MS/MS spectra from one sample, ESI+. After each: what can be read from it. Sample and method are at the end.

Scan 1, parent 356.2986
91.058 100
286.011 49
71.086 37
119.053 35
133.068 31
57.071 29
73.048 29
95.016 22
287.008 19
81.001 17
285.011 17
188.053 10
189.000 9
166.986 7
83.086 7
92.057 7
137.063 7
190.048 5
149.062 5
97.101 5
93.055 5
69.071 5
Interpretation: Fragments with one fitting formula: 83.086 C6H11+, 71.086 C5H11+, 57.071 C4H9+. RT 41.7 min.

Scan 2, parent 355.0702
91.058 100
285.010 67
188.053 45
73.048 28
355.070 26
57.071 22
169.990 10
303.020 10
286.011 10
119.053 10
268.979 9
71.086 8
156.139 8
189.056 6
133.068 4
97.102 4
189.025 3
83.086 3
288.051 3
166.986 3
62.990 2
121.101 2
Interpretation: Reads as siloxane background ion. (p = 0.95). RT 41.7 min.

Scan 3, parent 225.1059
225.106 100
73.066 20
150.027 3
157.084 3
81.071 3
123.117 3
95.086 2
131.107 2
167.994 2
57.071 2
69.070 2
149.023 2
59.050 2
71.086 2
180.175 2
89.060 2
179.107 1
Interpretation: Fragments with one fitting formula: 123.117 C9H15+, 81.071 C6H9+, 73.066 C4H9O+. Tentative formulas, best first: C11H17N2OS+ (57% of fragment height). RT 41.7 min.

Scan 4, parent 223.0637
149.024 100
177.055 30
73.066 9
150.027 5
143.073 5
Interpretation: Probably not a sample metabolite as such: calcium adduct ion, CaC10H15O3+. (p = 0.57). RT 41.8 min.

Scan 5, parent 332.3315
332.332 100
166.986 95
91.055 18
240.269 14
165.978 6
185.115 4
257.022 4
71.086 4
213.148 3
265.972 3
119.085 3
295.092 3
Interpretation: Composition C23H42N+; not identified further. RT 41.8 min.

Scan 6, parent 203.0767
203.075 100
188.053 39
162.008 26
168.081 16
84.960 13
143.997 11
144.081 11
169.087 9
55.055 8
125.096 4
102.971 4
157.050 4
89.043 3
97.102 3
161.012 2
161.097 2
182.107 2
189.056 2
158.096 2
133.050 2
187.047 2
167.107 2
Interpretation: Fragments with one fitting formula: 169.087 C9H13O3+, 144.081 C10H10N+. RT 41.8 min.

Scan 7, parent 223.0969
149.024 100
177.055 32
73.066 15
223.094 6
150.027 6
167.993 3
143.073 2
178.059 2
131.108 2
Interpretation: Losses from the precursor: C2H6O to 177.055. Likely Diethyl phthalate, CCOC(=O)c1ccccc1C(=O)OCC (C12H14O4, [M+H]+). (p = 0.83). RT 41.8 min.
Possible structures for C12H14O4 [M+H]+ (probability): 0.83 Diethyl phthalate, CCOC(=O)c1ccccc1C(=O)OCC; 0.17 something else

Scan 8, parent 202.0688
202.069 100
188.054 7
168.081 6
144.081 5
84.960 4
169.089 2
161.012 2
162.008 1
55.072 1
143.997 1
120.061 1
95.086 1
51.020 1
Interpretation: Losses from the precursor: H2S to 168.081. Best ion formula, uncertain: C12H12NS+. (p = 0.73). RT 41.8 min.
Possible structures (probability): 0.25 N-naphthalen-1-ylethanethioamide, CC(=S)Nc1cccc2ccccc12 as [M+H]+; 0.07 3-methyl-2,3-dihydro-[1,3]thiazolo[2,3-a]isoquinolin-4-ium, CC1CSc2c3ccccc3cc[n+]21 as [M]+; 0.03 3-(5-cyclopropylthiophen-2-yl)pyridine, c1cncc(-c2ccc(C3CC3)s2)c1 as [M+H]+; 0.65 something else

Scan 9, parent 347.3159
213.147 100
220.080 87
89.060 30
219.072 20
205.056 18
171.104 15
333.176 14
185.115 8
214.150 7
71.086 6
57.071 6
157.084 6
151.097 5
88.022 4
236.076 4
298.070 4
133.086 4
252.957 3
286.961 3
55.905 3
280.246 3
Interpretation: Best ion formula, uncertain: C20H43O4+. This spectrum alone may not be enough to confirm it. Much of the strong signal is not assigned to this ion. RT 41.8 min.

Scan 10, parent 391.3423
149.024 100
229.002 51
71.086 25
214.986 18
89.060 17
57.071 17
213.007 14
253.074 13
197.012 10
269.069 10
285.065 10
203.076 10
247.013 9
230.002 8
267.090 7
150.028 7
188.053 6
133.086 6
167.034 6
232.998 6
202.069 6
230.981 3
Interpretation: Ion C22H47O5+, likely [M+H]+ of C22H46O5; structure open. RT 41.8 min.

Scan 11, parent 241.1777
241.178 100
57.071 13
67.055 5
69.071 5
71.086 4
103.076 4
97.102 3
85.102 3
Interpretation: Fragments with one fitting formula: 103.076 C5H11O2+, 71.086 C5H11+, 57.071 C4H9+. Tentative formulas, best first: C12H26NaO3+ (89% of fragment height). RT 41.8 min.

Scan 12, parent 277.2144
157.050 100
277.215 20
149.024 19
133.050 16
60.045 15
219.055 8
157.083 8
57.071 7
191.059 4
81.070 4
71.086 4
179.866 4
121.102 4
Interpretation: Composition C16H30NaO2+; not identified further. This ion alone may not settle the call. Much of the strong signal is not assigned to this ion. RT 41.8 min.

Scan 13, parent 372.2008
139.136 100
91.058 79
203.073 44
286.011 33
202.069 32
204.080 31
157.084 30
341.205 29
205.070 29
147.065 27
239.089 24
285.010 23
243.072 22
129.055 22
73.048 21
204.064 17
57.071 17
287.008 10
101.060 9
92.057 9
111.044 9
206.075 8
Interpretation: Fragments with one fitting formula: 111.044 C6H7O2+, 101.060 C5H9O2+, 57.071 C4H9+. RT 41.8 min.

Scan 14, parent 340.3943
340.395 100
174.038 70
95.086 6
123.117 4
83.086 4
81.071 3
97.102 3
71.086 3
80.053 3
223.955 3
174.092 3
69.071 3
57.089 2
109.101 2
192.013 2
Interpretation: Fragments with one fitting formula: 123.117 C9H15+, 95.086 C7H11+, 83.086 C6H11+. RT 41.9 min.

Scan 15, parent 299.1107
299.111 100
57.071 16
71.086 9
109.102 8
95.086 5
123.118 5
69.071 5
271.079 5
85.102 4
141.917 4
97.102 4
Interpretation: Losses from the precursor: C2H4 to 271.079. Best ion formula, uncertain: C12H20NaO7+. This spectrum alone may not be enough to confirm it. (p = 0.74). RT 41.9 min.
Possible structures for C12H20O7 [M+Na]+ (probability): 0.31 Triethyl citrate, CCOC(=O)CC(O)(CC(=O)OCC)C(=O)OCC; 0.69 something else

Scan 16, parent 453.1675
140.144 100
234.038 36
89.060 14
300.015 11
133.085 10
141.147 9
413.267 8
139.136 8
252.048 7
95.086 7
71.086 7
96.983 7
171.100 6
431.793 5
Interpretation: Fragments with one fitting formula: 140.144 C9H18N+, 95.086 C7H11+, 89.060 C4H9O2+. RT 41.9 min.

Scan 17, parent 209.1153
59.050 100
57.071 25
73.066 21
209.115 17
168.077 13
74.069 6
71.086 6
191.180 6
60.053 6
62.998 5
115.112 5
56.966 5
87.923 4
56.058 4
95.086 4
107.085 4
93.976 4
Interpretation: Fragments with one fitting formula: 73.066 C4H9O+, 59.050 C3H7O+, 57.071 C4H9+. Tentative formulas, best first: C10H18NaO3+ (64% of fragment height). RT 41.9 min.

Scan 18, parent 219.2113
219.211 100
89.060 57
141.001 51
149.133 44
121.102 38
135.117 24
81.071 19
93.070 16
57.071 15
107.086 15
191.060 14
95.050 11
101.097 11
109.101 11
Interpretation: Best ion formula, uncertain: C16H27+. (p = 0.69). RT 41.9 min.

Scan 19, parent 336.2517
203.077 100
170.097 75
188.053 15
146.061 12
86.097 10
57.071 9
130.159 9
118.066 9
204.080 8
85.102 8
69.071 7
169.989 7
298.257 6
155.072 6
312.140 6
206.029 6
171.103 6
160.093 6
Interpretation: Fragments with one fitting formula: 130.159 C8H20N+, 86.097 C5H12N+, 57.071 C4H9+. RT 41.9 min.

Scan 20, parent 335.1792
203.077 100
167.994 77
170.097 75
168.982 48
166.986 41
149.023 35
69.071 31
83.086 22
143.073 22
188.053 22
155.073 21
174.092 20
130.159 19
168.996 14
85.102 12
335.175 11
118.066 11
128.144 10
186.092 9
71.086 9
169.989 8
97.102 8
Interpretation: Best ion formula, uncertain: C18H27N2O2S+. (p = 0.57). RT 42.0 min.

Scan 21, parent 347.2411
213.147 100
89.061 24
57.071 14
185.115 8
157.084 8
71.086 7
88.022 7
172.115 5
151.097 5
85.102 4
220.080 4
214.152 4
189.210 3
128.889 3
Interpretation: Fragments with one fitting formula: 89.061 C4H9O2+, 71.086 C5H11+, 57.071 C4H9+. Often a marker: 89.061 (polyethylene glycol unit); isomers are possible. RT 42.0 min.

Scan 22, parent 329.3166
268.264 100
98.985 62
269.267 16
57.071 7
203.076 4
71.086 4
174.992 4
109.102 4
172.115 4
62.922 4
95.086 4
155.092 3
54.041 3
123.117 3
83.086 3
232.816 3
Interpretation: [M+H]+ of C19H40N2O2; a weak lead is N,N-dimethyl-3-(tetradecanoylamino)propan-1-amine oxide, CCCCCCCCCCCCCC(=O)NCCC[N+](C)(C)[O-] or something close to it. Likely class: Fatty Acyls. (p = 0.55). RT 42.0 min.
Possible structures for C19H40N2O2 [M+H]+ (probability): 0.55 N,N-dimethyl-3-(tetradecanoylamino)propan-1-amine oxide, CCCCCCCCCCCCCC(=O)NCCC[N+](C)(C)[O-]; 0.45 something else

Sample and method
Source given for the study: environmental samples
Run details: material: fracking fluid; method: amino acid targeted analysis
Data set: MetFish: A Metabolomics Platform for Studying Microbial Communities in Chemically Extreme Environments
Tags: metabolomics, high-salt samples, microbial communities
